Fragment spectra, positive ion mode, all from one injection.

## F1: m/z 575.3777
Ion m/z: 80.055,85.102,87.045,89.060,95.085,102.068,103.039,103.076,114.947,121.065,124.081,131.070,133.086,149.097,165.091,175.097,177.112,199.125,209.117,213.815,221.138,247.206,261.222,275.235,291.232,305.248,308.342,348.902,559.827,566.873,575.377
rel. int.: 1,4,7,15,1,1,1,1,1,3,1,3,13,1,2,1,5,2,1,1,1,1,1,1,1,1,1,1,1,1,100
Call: Small ions: 133.086 C6H13O3+, 131.070 C6H11O3+, 121.065 C8H9O+, 103.076 C5H11O2+, 103.039 C4H7O3+, 89.060 C4H9O2+, 87.045 C4H7O2+, 85.102 C6H13+. Commonly read as 133.086 (polyethylene glycol unit), 89.060 (polyethylene glycol unit), though other structures fit. Eluted at 7.3 min.

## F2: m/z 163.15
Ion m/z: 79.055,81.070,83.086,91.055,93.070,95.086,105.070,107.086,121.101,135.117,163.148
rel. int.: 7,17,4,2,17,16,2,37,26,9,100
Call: Small ions: 135.117 C10H15+, 121.101 C9H13+, 107.086 C8H11+, 95.086 C7H11+, 93.070 C7H9+, 83.086 C6H11+, 81.070 C6H9+, 79.055 C6H7+. Eluted at 7.2 min.

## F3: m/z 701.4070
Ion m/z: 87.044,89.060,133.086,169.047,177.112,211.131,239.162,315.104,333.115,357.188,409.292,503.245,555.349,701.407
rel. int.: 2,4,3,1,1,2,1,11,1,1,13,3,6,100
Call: Small ions: 133.086 C6H13O3+, 89.060 C4H9O2+, 87.044 C4H7O2+. Commonly read as 133.086 (polyethylene glycol unit), 89.060 (polyethylene glycol unit), though other structures fit. Eluted at 7.3 min.

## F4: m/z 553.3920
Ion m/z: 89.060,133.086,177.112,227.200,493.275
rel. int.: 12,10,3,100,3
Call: Small ions: 133.086 C6H13O3+, 89.060 C4H9O2+. Eluted at 7.1 min.

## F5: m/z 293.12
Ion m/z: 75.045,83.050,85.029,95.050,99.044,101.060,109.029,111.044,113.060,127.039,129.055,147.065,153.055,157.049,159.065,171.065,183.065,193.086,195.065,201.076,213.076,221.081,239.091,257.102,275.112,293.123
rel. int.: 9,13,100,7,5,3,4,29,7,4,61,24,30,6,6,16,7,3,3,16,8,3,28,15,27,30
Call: Small ions: 153.055 C8H9O3+, 129.055 C6H9O3+, 113.060 C6H9O2+, 111.044 C6H7O2+, 99.044 C5H7O2+, 95.050 C6H7O+, 85.029 C4H5O2+, 83.050 C5H7O+, 75.045 C3H7O2+. Eluted at 7.2 min.

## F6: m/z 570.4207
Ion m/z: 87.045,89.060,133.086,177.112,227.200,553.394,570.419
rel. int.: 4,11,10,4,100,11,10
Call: Small ions: 133.086 C6H13O3+, 89.060 C4H9O2+. Eluted at 7.3 min.

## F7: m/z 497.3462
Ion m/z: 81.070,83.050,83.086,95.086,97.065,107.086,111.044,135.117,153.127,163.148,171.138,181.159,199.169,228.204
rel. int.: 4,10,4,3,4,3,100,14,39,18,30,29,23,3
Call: Small ions: 171.138 C10H19O2+, 163.148 C12H19+, 153.127 C10H17O+, 135.117 C10H15+, 111.044 C6H7O2+, 83.050 C5H7O+. Eluted at 7.2 min.

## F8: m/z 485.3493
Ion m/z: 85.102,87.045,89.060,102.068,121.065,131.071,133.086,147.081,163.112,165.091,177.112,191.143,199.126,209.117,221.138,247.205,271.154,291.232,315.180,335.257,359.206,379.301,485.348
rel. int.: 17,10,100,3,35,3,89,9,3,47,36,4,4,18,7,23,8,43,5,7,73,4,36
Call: Small ions: 133.086 C6H13O3+, 121.065 C8H9O+, 89.060 C4H9O2+, 87.045 C4H7O2+, 85.102 C6H13+. Commonly read as 133.086 (polyethylene glycol unit), 89.060 (polyethylene glycol unit), though other structures fit. Eluted at 7.2 min.

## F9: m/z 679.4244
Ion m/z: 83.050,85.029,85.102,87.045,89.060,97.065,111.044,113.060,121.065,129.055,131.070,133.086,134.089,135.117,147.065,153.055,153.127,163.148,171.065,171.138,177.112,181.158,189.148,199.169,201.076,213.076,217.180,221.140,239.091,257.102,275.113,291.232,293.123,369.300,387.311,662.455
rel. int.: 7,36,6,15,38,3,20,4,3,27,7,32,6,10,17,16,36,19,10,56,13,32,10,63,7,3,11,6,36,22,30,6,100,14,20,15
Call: Small ions: 171.138 C10H19O2+, 163.148 C12H19+, 153.127 C10H17O+, 153.055 C8H9O3+, 135.117 C10H15+, 133.086 C6H13O3+, 131.070 C6H11O3+, 129.055 C6H9O3+, 111.044 C6H7O2+, 89.060 C4H9O2+, 87.045 C4H7O2+, 85.102 C6H13+, 85.029 C4H5O2+, 83.050 C5H7O+. Commonly read as 133.086 (polyethylene glycol unit), 89.060 (polyethylene glycol unit), though other structures fit. Eluted at 7.3 min.

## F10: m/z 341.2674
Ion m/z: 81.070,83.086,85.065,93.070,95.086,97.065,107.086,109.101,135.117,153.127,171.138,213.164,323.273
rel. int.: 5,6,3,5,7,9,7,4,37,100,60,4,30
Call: The ion at 171.138 would be the monomer if this is a proton-bound dimer. Small ions: 171.138 C10H19O2+, 153.127 C10H17O+, 135.117 C10H15+, 107.086 C8H11+, 97.065 C6H9O+, 95.086 C7H11+, 83.086 C6H11+, 81.070 C6H9+. Eluted at 7.1 min.

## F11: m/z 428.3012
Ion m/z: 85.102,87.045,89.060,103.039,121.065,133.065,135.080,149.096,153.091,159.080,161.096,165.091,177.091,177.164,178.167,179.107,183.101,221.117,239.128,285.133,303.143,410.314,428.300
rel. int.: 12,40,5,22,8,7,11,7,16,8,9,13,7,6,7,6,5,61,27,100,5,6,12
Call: Small ions: 149.096 C10H13O+, 135.080 C9H11O+, 121.065 C8H9O+, 103.039 C4H7O3+, 87.045 C4H7O2+, 85.102 C6H13+. Eluted at 7.2 min.

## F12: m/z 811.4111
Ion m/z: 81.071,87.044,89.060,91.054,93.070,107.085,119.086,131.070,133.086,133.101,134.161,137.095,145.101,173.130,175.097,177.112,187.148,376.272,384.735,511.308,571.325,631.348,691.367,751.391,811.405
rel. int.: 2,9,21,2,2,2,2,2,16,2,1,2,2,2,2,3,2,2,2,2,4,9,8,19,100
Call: Small ions: 133.101 C10H13+, 133.086 C6H13O3+, 119.086 C9H11+, 107.085 C8H11+, 93.070 C7H9+, 91.054 C7H7+, 89.060 C4H9O2+, 87.044 C4H7O2+. Commonly read as 133.086 (polyethylene glycol unit), 89.060 (polyethylene glycol unit), though other structures fit. Eluted at 7.3 min.

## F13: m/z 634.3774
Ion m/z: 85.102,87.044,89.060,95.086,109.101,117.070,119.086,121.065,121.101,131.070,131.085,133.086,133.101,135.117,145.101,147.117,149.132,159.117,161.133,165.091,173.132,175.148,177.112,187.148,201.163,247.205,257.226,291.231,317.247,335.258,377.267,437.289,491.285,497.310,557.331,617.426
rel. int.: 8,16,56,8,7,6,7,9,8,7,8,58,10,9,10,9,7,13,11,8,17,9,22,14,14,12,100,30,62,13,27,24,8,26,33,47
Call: Small ions: 173.132 C13H17+, 161.133 C12H17+, 159.117 C12H15+, 149.132 C11H17+, 147.117 C11H15+, 145.101 C11H13+, 135.117 C10H15+, 133.086 C6H13O3+, 131.085 C10H11+, 131.070 C6H11O3+, 121.101 C9H13+, 121.065 C8H9O+, 119.086 C9H11+, 117.070 C9H9+, 109.101 C8H13+, 95.086 C7H11+, 89.060 C4H9O2+, 87.044 C4H7O2+, 85.102 C6H13+. Commonly read as 133.086 (polyethylene glycol unit), 89.060 (polyethylene glycol unit), though other structures fit. Eluted at 7.2 min.

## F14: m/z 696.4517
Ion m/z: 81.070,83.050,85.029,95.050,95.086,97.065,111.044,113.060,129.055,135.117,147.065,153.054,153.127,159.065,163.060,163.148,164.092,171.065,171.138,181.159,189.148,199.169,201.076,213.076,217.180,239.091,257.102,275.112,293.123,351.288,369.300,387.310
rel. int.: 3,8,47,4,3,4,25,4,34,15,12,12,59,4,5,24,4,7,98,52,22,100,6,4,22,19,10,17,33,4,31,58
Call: Small ions: 171.138 C10H19O2+, 163.148 C12H19+, 153.127 C10H17O+, 153.054 C8H9O3+, 135.117 C10H15+, 129.055 C6H9O3+, 111.044 C6H7O2+, 85.029 C4H5O2+, 83.050 C5H7O+. Eluted at 7.2 min.

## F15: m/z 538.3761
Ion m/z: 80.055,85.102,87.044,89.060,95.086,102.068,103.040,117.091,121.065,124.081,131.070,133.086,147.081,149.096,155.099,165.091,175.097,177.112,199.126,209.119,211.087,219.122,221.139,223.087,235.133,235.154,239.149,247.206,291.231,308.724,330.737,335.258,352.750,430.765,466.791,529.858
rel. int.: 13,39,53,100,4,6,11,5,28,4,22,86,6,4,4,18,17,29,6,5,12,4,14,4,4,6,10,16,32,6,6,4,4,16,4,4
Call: Small ions: 133.086 C6H13O3+, 131.070 C6H11O3+, 121.065 C8H9O+, 117.091 C6H13O2+, 89.060 C4H9O2+, 87.044 C4H7O2+, 85.102 C6H13+. Commonly read as 133.086 (polyethylene glycol unit), 89.060 (polyethylene glycol unit), though other structures fit. Eluted at 7.3 min.

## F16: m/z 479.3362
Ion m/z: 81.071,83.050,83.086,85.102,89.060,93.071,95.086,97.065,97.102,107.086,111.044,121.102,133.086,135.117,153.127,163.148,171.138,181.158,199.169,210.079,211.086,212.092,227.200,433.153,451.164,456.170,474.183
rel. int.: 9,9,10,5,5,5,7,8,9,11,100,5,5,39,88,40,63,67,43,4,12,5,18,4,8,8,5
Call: Small ions: 171.138 C10H19O2+, 163.148 C12H19+, 153.127 C10H17O+, 135.117 C10H15+, 133.086 C6H13O3+, 111.044 C6H7O2+, 107.086 C8H11+, 97.102 C7H13+, 97.065 C6H9O+, 93.071 C7H9+, 85.102 C6H13+, 83.086 C6H11+, 83.050 C5H7O+. Eluted at 7.2 min.

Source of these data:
Species: Homo sapiens
Acquired on: Q Exactive
Material: feces
Method: Q Exactive
Study: AMG SeedGrant
Accession: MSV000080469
